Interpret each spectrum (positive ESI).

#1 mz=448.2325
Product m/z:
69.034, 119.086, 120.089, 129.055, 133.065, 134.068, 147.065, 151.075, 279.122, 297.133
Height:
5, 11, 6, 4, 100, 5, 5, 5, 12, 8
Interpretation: Peaks explained: 279.122 C15H19O5+, 133.065 C9H9O+, 119.086 C9H11+. C24H34NO7+; most likely C24H30O7 as [M+NH4]+. No structure assigned. Elutes at 3.8 min.

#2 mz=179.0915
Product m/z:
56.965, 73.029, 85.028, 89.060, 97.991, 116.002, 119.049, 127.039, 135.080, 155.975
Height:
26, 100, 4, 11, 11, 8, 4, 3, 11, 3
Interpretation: Fragment formulas: 89.060 C4H9O2+, 85.028 C4H5O2+, 73.029 C3H5O2+. Ion formula probably C7H15O5+. Elutes at 3.8 min.
Possible structures for C7H14O5 [M+H]+ (probability): 0.40 2-[2-(2-hydroxyethoxy)ethoxy]ethyl formate, O=COCCOCCOCCO | 0.60 not listed

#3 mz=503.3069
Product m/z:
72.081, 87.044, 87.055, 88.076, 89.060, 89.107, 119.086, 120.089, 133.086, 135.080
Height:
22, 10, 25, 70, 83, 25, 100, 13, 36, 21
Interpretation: Fragment formulas: 135.080 C9H11O+, 119.086 C9H11+, 89.060 C4H9O2+. Likely undecaethylene glycol, OCCOCCOCCOCCOCCOCCOCCOCCOCCOCCOCCO (C22H46O12, [M+H]+). Class: Organooxygen compounds. Elutes at 3.9 min.
Possible structures for C22H46O12 [M+H]+ (probability): 0.83 undecaethylene glycol, OCCOCCOCCOCCOCCOCCOCCOCCOCCOCCOCCO | 0.17 not listed

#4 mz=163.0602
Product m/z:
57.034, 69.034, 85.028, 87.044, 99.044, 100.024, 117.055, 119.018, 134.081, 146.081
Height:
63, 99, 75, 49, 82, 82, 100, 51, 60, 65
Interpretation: Precursor loses CH2O2 to 117.055, CH2O2 + H2O to 99.044. Peaks explained: 117.055 C5H9O3+, 99.044 C5H7O2+, 87.044 C4H7O2+, 85.028 C4H5O2+, 69.034 C4H5O+, 57.034 C3H5O+. Ion formula probably C6H11O5+. Elutes at 3.9 min.

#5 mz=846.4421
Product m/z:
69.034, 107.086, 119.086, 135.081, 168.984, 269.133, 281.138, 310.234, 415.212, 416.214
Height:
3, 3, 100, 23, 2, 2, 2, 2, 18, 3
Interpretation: Ion formula probably C48H64NO12+. This ion alone may not settle the call. Elutes at 3.9 min.

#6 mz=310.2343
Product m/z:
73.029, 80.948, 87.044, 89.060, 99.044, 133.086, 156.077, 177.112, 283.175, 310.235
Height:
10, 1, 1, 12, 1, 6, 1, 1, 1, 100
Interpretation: Ion formula probably C16H33NNaO3+. This ion alone may not settle the call. Elutes at 3.9 min.

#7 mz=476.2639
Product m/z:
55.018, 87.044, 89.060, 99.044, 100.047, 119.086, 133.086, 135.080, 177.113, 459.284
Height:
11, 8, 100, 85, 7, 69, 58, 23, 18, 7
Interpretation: Ion formula probably C26H38NO7+. A better scan would help confirm this. Elutes at 3.9 min.

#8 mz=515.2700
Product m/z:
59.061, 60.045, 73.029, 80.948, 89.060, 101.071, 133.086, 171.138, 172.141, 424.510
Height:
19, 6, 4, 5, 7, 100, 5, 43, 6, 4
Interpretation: Small ions: 101.071 C4H9N2O+, 89.060 C4H9O2+, 59.061 C2H7N2+. Ranked ion formulas (unconfirmed): C35H35N2O2+, score 0.18. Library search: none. Elutes at 3.9 min.

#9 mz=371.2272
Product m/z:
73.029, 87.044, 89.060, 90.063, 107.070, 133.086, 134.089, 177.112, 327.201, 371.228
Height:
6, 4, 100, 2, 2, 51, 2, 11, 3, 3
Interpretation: Assigned ions: 177.112 C8H17O4+, 89.060 C4H9O2+. Likely Octaethylene glycol, OCCOCCOCCOCCOCCOCCOCCOCCO (C16H34O9, [M+H]+). Class: Organooxygen compounds. Elutes at 3.9 min.
Possible structures for C16H34O9 [M+H]+ (probability): 0.73 Octaethylene glycol, OCCOCCOCCOCCOCCOCCOCCOCCO | 0.27 not listed

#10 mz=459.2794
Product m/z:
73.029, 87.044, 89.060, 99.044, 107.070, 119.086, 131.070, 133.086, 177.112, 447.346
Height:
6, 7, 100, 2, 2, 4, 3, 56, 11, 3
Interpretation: Tentatively decaethylene glycol, OCCOCCOCCOCCOCCOCCOCCOCCOCCOCCO (C20H42O11, [M+H]+). Class: Organooxygen compounds. Elutes at 4.0 min.
Possible structures for C20H42O11 [M+H]+ (probability): 0.67 decaethylene glycol, OCCOCCOCCOCCOCCOCCOCCOCCOCCOCCO | 0.33 not listed

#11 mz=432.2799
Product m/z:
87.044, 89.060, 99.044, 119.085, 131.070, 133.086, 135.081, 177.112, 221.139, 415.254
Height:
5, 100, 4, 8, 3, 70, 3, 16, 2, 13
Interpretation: Precursor loses NH3 to 415.254. Main product ions: 415.254 C18H39O10+, 177.112 C8H17O4+, 119.085 C9H11+, 89.060 C4H9O2+. Likely Nonaethylene glycol, OCCOCCOCCOCCOCCOCCOCCOCCOCCO (C18H38O10, [M+NH4]+). Elutes at 4.0 min.
Possible structures for C18H38O10 [M+NH4]+ (probability): 0.88 Nonaethylene glycol, OCCOCCOCCOCCOCCOCCOCCOCCOCCO | 0.12 not listed

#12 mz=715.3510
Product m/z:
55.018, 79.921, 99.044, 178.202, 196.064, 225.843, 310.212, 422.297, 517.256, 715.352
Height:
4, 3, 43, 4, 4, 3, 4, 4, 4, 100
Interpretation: Main product ions: 99.044 C5H7O2+, 55.018 C3H3O+. Ion formula probably C33H56NaO15+. Elutes at 4.0 min.
Possible structures for C33H56O15 [M+Na]+ (probability): 0.14 C=CC(=O)OCCOCCOC(C)COC(CC)(OCC(C)OCCOCCOC(=O)C=C)OCC(C)OCCOCCOC(=O)C=C | 0.86 not listed

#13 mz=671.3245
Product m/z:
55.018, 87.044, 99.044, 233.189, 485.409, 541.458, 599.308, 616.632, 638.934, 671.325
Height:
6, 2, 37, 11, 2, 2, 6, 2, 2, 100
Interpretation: Small ions: 99.044 C5H7O2+, 55.018 C3H3O+. Ranked ion formulas (unconfirmed): C33H51O14+, score 0.11. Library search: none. Elutes at 4.0 min.

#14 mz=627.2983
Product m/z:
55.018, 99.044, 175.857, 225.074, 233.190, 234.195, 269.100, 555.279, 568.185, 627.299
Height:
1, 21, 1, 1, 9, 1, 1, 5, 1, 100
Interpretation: C29H48NaO13+; most likely C29H48O13 as [M+Na]+. No structure assigned. A better scan would help confirm this. Elutes at 4.0 min.

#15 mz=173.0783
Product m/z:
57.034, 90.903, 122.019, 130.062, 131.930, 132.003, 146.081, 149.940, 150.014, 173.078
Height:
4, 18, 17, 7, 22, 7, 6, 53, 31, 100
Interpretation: Ion formula probably C6H14NaO4+. Some main peaks are unassigned, so the spectrum may be mixed. Elutes at 4.0 min.

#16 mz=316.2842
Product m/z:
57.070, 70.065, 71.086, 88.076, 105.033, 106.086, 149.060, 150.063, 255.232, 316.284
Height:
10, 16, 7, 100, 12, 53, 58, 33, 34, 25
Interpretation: Peaks explained: 255.232 C16H31O2+, 106.086 C4H12NO2+, 88.076 C4H10NO+, 70.065 C4H8N+. [M+H]+ of C18H37NO3; a weak lead is N,N-bis(2-hydroxyethyl)tetradecanamide, CCCCCCCCCCCCCC(=O)N(CCO)CCO or something close to it. Class: Fatty Acyls. Elutes at 4.0 min.
Possible structures for C18H37NO3 [M+H]+ (probability): 0.68 N,N-bis(2-hydroxyethyl)tetradecanamide, CCCCCCCCCCCCCC(=O)N(CCO)CCO | 0.32 not listed

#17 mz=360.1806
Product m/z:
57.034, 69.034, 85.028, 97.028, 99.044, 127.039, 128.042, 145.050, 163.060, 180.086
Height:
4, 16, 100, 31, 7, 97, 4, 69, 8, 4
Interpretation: Ion formula probably C20H26NO5+. A better scan would help confirm this. Elutes at 4.1 min.

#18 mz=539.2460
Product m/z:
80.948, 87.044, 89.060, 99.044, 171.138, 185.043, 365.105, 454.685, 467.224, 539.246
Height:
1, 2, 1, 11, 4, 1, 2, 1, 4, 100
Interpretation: Assigned ions: 467.224 C22H36NaO9+, 365.105 C12H22NaO11+, 171.138 C10H19O2+, 99.044 C5H7O2+. Ion formula probably C25H40NaO11+. Elutes at 4.1 min.

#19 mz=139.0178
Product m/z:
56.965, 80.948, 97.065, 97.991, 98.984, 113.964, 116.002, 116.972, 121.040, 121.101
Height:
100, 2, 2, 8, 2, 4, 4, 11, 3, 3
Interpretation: Reads as inorganic or metal-containing ion. Elutes at 4.1 min.

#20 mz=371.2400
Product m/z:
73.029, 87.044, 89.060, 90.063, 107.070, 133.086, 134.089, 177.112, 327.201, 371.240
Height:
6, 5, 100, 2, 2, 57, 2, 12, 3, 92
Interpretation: Small ions: 89.060 C4H9O2+, 87.044 C4H7O2+, 73.029 C3H5O2+. Often a marker: 89.060 (polyethylene glycol unit); isomers are possible. Ranked ion formulas (unconfirmed): C18H36NaO6+, score 0.24. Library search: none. Elutes at 4.2 min.

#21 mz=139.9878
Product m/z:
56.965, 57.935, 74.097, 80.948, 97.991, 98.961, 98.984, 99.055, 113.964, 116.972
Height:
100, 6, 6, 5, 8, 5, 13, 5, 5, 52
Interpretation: Reads as inorganic or metal-containing ion. Elutes at 4.2 min.

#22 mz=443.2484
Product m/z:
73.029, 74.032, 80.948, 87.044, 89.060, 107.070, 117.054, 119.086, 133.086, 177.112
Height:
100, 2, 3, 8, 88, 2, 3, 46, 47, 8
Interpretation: Assigned ions: 119.086 C9H11+, 89.060 C4H9O2+, 87.044 C4H7O2+, 73.029 C3H5O2+. C19H39O11+; most likely C19H38O11 as [M+H]+. No structure assigned. Elutes at 4.2 min.
Possible structures for C19H38O11 [M+H]+ (probability): 0.17 O=COCCOCCOCCOCCOCCOCCOCCOCCOCCO (in silico) | 0.05 O=C(O)CCOCCOCCOCCOCCOCCOCCOCCOCCO | 0.78 not listed

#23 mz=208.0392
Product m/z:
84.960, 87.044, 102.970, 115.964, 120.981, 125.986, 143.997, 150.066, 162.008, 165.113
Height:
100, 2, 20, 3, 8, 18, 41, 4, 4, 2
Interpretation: Probably not a sample metabolite as such: calcium adduct ion, CaC7H10N3O2+. Elutes at 4.2 min.

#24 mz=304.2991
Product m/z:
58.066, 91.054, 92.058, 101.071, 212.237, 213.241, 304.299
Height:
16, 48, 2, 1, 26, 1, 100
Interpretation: Peaks explained: 212.237 C14H30N+, 91.054 C7H7+, 58.066 C3H8N+. [M]+ of C21H38N; probably Benzododecinium, CCCCCCCCCCCC[N+](C)(C)Cc1ccccc1 or a near isomer. Class: Benzene and substituted derivatives. Elutes at 4.3 min.
Possible structures for C21H38N [M]+ (probability): 0.70 Benzododecinium, CCCCCCCCCCCC[N+](C)(C)Cc1ccccc1 | 0.30 not listed

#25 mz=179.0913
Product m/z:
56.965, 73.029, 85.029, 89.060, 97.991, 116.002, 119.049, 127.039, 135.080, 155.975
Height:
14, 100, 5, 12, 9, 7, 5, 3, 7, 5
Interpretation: Main product ions: 89.060 C4H9O2+, 73.029 C3H5O2+. Ion formula probably C7H15O5+. Elutes at 4.3 min.
Possible structures for C7H14O5 [M+H]+ (probability): 0.40 2-[2-(2-hydroxyethoxy)ethoxy]ethyl formate, O=COCCOCCOCCO | 0.60 not listed

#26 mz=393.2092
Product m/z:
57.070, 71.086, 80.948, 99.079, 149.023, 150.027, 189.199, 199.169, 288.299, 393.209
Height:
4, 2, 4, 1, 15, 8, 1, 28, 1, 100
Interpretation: Small ions: 71.086 C5H11+, 57.070 C4H9+. No formula scored well. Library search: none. Elutes at 4.3 min.

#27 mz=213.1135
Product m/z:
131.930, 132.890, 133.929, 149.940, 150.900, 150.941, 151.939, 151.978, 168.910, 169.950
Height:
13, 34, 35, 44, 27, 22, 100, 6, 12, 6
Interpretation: Reads as inorganic or metal-containing ion. Elutes at 4.3 min.

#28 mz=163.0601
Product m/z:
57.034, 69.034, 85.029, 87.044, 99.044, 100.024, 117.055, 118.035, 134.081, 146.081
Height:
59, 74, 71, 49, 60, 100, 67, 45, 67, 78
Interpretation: Precursor loses CH2O2 to 117.055, CH2O2 + H2O to 99.044. Fragment formulas: 117.055 C5H9O3+, 99.044 C5H7O2+, 85.029 C4H5O2+, 69.034 C4H5O+. Ion formula probably C6H11O5+. Elutes at 4.3 min.

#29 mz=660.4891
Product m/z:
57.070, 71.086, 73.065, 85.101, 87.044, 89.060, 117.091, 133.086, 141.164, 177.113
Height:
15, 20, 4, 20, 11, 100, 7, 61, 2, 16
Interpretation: [M+NH4]+ of C32H66O12; a weak lead is CCCCCCCCCCOCCOCCOCCOCCOCCOCCOCCOCCOCCOCCOCCO or something close to it. Elutes at 4.3 min.
Possible structures for C32H66O12 [M+NH4]+ (probability): 0.53 CCCCCCCCCCOCCOCCOCCOCCOCCOCCOCCOCCOCCOCCOCCO | 0.47 not listed

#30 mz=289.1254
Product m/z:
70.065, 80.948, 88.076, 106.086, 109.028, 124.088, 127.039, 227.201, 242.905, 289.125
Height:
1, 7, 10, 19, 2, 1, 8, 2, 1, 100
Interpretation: Composition C11H22NaO7+; not identified further. This ion alone may not settle the call. Elutes at 4.4 min.

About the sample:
Source given for the study: environmental samples
MS platform: Q Exactive
Preparation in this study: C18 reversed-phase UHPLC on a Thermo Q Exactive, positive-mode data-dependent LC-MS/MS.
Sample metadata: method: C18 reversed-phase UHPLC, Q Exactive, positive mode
Title: EMP 500 Metabolomics
Repository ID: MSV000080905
